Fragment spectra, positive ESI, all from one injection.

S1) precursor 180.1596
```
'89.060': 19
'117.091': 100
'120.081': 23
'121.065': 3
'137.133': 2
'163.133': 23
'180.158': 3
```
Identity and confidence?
[M+NH4]+ of C8H18O3; best candidate, uncertain: Diethylene glycol diethyl ether, CCOCCOCCOCC. RT = 4.6 min.
Peak assignments: 89.060 C4H9O2+ | 117.091 C6H13O2+ | 163.133 C8H19O3+ | 180.158 precursor
Possible structures for C8H18O3 [M+NH4]+ (probability): Diethylene glycol diethyl ether, CCOCCOCCOCC, p=0.53 | 2,2-diethoxy-1-methoxypropane, CCOC(C)(COC)OCC, p=0.11 | 1,1,2-triethoxyethane, CCOCC(OCC)OCC, p=0.03 | 1,1-diethoxy-2-methoxypropane, CCOC(OCC)C(C)OC, p=0.03 | none of these, p=0.30

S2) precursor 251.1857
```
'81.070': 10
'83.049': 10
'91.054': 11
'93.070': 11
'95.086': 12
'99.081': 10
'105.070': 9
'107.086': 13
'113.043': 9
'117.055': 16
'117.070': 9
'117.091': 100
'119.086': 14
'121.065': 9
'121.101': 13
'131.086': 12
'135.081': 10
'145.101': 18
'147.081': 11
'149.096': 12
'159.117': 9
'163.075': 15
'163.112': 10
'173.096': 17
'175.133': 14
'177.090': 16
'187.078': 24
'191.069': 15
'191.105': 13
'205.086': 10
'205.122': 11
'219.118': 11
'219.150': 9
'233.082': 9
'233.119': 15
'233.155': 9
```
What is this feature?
Ranked ion formulas (unconfirmed): C12H27O5+ (score 0.31, explains 56%). By mass alone: 117.091 C6H13O2+. RT = 4.7 min

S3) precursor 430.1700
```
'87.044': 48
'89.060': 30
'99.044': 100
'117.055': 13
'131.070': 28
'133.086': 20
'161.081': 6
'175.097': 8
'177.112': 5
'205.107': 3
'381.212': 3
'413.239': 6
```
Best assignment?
Ion C19H28NO10+, likely [M+NH4]+ of C19H24O10; structure open. A better scan would help confirm this. RT = 4.7 min.
Peak assignments: 87.044 C4H7O2+ | 89.060 C4H9O2+ | 99.044 C5H7O2+ | 117.055 C5H9O3+ | 131.070 C6H11O3+ | 133.086 C6H13O3+ | 161.081 C7H13O4+ | 175.097 C8H15O4+ | 177.112 C8H17O4+

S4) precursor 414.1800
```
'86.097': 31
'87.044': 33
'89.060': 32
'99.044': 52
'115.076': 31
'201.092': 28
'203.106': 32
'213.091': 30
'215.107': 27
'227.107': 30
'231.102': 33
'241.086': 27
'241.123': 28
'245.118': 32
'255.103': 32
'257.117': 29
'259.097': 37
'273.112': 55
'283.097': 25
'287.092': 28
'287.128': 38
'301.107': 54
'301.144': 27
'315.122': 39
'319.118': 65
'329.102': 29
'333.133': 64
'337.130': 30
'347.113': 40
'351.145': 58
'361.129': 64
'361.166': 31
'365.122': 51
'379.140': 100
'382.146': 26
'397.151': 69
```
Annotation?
Reads as metal adduct ion. RT = 4.7 min

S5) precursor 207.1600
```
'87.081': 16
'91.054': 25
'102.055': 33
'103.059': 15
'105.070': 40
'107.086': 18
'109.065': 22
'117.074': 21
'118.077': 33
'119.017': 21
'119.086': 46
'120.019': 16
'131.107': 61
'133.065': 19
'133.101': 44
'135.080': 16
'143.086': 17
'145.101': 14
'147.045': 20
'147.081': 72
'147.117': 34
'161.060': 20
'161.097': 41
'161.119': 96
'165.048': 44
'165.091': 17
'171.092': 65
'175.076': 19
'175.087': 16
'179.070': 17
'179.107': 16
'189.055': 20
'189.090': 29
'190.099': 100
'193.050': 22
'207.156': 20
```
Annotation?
The ion is C10H23O4+. A better scan would help confirm this. Some main peaks are unassigned, so the spectrum may be mixed. RT = 4.7 min

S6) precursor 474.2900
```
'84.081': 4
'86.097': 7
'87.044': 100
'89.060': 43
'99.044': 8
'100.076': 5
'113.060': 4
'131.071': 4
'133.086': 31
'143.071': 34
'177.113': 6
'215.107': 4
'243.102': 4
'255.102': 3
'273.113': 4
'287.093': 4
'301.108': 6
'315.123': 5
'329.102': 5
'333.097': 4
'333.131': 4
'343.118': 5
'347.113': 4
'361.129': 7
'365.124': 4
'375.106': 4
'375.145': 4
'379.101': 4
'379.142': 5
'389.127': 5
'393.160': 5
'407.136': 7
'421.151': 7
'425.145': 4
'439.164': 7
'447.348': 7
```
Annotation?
Ion formula probably C20H44NO11+. A better scan would help confirm this. RT = 4.7 min.
Peak assignments: 87.044 C4H7O2+ | 89.060 C4H9O2+ | 99.044 C5H7O2+ | 113.060 C6H9O2+ | 133.086 C6H13O3+ | 143.071 C7H11O3+ | 177.113 C8H17O4+
Possible structures for C20H40O11 [M+NH4]+ (probability): CC(=O)OCCOCCOCCOCCOCCOCCOCCOCCOCCO (in silico), p=0.12 | none of these, p=0.88

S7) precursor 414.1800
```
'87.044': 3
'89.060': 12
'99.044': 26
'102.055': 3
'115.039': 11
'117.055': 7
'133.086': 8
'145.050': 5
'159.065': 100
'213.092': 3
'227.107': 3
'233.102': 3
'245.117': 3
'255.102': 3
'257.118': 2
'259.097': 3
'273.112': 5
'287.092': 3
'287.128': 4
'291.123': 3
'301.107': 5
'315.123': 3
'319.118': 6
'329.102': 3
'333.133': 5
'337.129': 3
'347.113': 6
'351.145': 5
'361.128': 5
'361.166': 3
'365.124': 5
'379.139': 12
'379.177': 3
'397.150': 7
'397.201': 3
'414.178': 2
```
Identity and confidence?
Reads as metal adduct ion. A better scan would help confirm this. RT = 4.8 min

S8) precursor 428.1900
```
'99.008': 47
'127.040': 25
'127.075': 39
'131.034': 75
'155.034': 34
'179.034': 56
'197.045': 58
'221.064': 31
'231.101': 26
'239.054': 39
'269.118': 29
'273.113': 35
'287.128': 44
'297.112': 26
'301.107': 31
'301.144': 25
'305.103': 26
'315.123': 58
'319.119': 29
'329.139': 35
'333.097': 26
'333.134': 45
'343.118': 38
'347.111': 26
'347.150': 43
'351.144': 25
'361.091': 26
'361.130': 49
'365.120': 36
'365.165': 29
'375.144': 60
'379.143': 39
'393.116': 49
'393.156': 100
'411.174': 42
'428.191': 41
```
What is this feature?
By mass alone: 155.034 C7H7O4+, 131.034 C5H7O4+, 127.075 C7H11O2+, 127.040 C6H7O3+, 99.008 C4H3O3+. RT = 4.8 min

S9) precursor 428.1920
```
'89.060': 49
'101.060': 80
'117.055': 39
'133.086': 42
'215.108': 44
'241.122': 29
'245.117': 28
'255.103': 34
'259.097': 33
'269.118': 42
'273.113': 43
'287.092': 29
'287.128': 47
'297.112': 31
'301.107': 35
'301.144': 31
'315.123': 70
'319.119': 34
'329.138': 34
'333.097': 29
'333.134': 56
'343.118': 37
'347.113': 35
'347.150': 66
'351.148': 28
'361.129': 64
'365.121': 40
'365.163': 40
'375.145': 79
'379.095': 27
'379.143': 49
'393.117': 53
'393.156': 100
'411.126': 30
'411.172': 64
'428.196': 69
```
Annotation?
Ranked ion formulas (unconfirmed): C20H30NO9+ (score 0.51, explains 67%). Assuming C20H30NO9+: fragments: 393.156 C20H25O8+, 375.145 C20H23O7+, 361.129 C19H21O7+, 347.150 C19H23O6+, 347.113 C18H19O7+, 343.118 C19H19O6+, 333.134 C18H21O6+, 333.097 C17H17O7+, 329.138 C19H21O5+, 319.119 C17H19O6+, 315.123 C18H19O5+, 301.144 C18H21O4+, 301.107 C17H17O5+, 297.112 C18H17O4+, 287.128 C17H19O4+, 269.118 C17H17O3+, 245.117 C15H17O3+, 133.086 C6H13O3+, 117.055 C5H9O3+, 101.060 C5H9O2+, 89.060 C4H9O2+. Precursor loses H2O + NH3 to 393.156. RT = 4.9 min

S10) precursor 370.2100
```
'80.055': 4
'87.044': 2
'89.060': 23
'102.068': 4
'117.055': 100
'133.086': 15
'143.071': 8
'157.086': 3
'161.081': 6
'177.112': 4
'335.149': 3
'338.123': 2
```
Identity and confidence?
By mass alone: 161.081 C7H13O4+, 143.071 C7H11O3+, 133.086 C6H13O3+, 117.055 C5H9O3+, 89.060 C4H9O2+. RT = 5.0 min

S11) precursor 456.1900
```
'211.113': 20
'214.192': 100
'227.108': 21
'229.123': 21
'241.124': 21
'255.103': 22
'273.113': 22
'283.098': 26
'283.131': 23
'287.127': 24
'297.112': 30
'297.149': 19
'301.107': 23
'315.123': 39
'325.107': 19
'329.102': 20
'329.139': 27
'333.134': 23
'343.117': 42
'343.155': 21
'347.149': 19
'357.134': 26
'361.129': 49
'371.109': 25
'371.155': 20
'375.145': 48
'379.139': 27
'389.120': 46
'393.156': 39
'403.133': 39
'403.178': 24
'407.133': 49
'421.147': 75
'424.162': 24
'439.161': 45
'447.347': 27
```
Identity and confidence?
Ion formula probably C22H31KN3O5+. Another ion of the same compound would help confirm this. RT = 5.1 min.
Peak assignments: 214.192 C11H24N3O+ | 227.108 C15H15O2+ | 229.123 C15H17O2+ | 241.124 C14H20KN+• | 255.103 C16H15O3+ | 273.113 C16H17O4+ | 283.098 C17H15O4+ | 283.131 C13H24KO4+ | 287.127 C17H19O4+ | 297.112 C18H17O4+ | 297.149 C19H21O3+ | 301.107 C17H17O5+ | 315.123 C18H19O5+ | 329.139 C19H21O5+ | 333.134 C16H24KNO4+• | 343.155 C20H23O5+ | 347.149 C17H26KNO4+• | 357.134 C18H24KNO4+• | 361.129 C17H24KNO5+• | 375.145 C18H26KNO5+•

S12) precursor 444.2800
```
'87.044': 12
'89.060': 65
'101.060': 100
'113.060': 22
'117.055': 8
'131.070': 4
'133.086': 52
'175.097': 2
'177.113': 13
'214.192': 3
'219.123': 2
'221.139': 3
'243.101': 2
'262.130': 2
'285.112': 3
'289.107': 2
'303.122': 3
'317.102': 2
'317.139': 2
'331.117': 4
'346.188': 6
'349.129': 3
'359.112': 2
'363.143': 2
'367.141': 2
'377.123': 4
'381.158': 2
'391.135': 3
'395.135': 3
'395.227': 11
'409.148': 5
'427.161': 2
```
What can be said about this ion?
[M+NH4]+ of C19H38O10; a weak lead is CCOC(=O)CCOCCOCCOCCOCCOCCOCCOCCO or something close to it. RT = 5.2 min.
Peak assignments: 87.044 C4H7O2+ | 89.060 C4H9O2+ | 101.060 C5H9O2+ | 113.060 C6H9O2+ | 117.055 C5H9O3+ | 133.086 C6H13O3+ | 177.113 C8H17O4+ | 395.227 C18H35O9+
Possible structures for C19H38O10 [M+NH4]+ (probability): CCOC(=O)CCOCCOCCOCCOCCOCCOCCOCCO, p=0.22 | COCCOCCOCCOCCOCCOCCOCCOCCC(=O)OC, p=0.03 | none of these, p=0.75

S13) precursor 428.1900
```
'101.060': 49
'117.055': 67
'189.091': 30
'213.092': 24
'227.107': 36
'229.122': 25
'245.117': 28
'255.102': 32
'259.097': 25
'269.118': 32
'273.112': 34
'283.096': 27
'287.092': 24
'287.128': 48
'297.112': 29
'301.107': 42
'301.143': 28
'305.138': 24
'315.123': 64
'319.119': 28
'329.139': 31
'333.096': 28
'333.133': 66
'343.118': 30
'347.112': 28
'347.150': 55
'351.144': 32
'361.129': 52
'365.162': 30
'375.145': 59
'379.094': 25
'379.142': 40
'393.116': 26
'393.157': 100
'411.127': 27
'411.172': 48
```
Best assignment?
Ion C20H30NO9+, likely [M+NH4]+ of C20H26O9; structure open. RT = 5.2 min.
Peak assignments: 101.060 C5H9O2+ | 117.055 C5H9O3+ | 189.091 C12H13O2+ | 213.092 C14H13O2+ | 227.107 C15H15O2+ | 229.122 C15H17O2+ | 245.117 C15H17O3+ | 269.118 C17H17O3+ | 283.096 C17H15O4+ | 287.128 C17H19O4+ | 297.112 C18H17O4+ | 301.107 C17H17O5+ | 301.143 C18H21O4+ | 305.138 C17H21O5+ | 315.123 C18H19O5+ | 319.119 C17H19O6+ | 329.139 C19H21O5+ | 333.096 C17H17O7+ | 333.133 C18H21O6+ | 343.118 C19H19O6+ | 347.112 C18H19O7+ | 347.150 C19H23O6+ | 351.144 C18H23O7+ | 361.129 C19H21O7+ | 375.145 C20H23O7+

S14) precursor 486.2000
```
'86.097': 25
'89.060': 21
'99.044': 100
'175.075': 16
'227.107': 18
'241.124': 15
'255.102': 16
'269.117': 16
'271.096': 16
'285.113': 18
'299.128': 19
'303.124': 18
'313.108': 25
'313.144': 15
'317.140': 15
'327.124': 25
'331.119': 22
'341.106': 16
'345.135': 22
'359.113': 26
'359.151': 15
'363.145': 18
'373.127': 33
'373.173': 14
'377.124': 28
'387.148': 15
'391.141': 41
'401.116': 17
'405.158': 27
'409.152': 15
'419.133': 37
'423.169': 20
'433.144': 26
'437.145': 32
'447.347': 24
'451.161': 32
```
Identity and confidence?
By mass alone: 99.044 C5H7O2+, 89.060 C4H9O2+, 86.097 C5H12N+. RT = 5.3 min

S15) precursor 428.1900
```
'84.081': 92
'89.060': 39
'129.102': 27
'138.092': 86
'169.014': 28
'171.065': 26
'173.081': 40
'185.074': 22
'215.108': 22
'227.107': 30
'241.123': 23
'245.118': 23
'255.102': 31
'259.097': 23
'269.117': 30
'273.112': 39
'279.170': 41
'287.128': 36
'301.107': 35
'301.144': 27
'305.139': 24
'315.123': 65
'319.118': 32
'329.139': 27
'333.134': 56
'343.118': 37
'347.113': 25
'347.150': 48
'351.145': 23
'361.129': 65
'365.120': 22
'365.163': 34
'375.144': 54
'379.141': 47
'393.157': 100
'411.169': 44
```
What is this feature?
The ion is C20H30NO9+. RT = 5.3 min.
Peak assignments: 89.060 C4H9O2+ | 171.065 C8H11O4+ | 173.081 C8H13O4+ | 227.107 C15H15O2+ | 245.118 C15H17O3+ | 269.117 C17H17O3+ | 287.128 C17H19O4+ | 301.107 C17H17O5+ | 301.144 C18H21O4+ | 305.139 C17H21O5+ | 315.123 C18H19O5+ | 319.118 C17H19O6+ | 329.139 C19H21O5+ | 333.134 C18H21O6+ | 343.118 C19H19O6+ | 347.113 C18H19O7+ | 347.150 C19H23O6+ | 351.145 C18H23O7+ | 361.129 C19H21O7+ | 375.144 C20H23O7+

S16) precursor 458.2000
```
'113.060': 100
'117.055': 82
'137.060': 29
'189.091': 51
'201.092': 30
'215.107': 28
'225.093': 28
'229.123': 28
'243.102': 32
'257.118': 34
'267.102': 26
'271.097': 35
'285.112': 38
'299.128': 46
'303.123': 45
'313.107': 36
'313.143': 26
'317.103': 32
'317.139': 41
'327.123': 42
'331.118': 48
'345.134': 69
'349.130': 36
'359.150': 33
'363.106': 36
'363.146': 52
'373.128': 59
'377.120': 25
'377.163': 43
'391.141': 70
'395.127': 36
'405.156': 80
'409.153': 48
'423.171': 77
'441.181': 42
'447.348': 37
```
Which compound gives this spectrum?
By mass alone: 137.060 C8H9O2+, 117.055 C5H9O3+, 113.060 C6H9O2+. RT = 5.3 min

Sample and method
Source given for the study: environmental samples
Mass spectrometer: Q Exactive
Setting: coral reef, Moorea
Extract: solid-phase extraction (PPL)
Material: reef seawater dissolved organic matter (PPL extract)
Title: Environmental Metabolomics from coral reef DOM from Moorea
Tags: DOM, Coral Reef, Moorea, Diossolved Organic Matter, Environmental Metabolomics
